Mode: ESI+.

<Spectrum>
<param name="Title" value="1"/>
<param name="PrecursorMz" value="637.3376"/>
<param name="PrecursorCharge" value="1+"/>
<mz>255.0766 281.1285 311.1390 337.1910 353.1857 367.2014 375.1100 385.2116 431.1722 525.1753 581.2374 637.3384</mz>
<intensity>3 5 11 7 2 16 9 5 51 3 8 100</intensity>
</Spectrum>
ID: Tentative formulas, best first: C34H55O7P2+, score 0.48. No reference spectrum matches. tR 39.8 min.

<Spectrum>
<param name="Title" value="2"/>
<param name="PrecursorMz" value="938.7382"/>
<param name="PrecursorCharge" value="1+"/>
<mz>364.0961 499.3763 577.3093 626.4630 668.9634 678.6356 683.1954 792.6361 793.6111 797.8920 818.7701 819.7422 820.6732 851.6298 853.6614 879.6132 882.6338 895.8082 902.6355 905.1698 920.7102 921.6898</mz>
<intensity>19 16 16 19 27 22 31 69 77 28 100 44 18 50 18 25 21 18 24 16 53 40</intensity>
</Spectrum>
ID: Best ion formula, uncertain: C58H100NO8+. Another ion of the same compound would help confirm this. tR 39.9 min.

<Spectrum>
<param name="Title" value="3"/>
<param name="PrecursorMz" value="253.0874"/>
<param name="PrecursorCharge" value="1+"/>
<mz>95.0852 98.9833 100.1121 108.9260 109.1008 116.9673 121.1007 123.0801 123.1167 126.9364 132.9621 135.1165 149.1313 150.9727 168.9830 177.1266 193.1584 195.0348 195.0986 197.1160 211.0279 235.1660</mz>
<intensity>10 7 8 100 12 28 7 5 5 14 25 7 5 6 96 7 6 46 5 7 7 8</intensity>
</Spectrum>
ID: Low-mass fragments fit 135.1165 C10H15+, 123.1167 C9H15+, 121.1007 C9H13+, 109.1008 C8H13+, 95.0852 C7H11+. Formula: undetermined. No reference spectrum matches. tR 40.0 min.

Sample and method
Species: Mus musculus
Acquired on: LTQ Orbitrap Velos Pro
Study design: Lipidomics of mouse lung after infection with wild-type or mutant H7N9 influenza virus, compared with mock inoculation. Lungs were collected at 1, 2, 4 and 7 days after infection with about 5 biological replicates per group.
Sample: time: 4 days; material: lung; method: lipidomics LC-MS/MS positive mode, LTQ Orbitrap Velos Pro
Project: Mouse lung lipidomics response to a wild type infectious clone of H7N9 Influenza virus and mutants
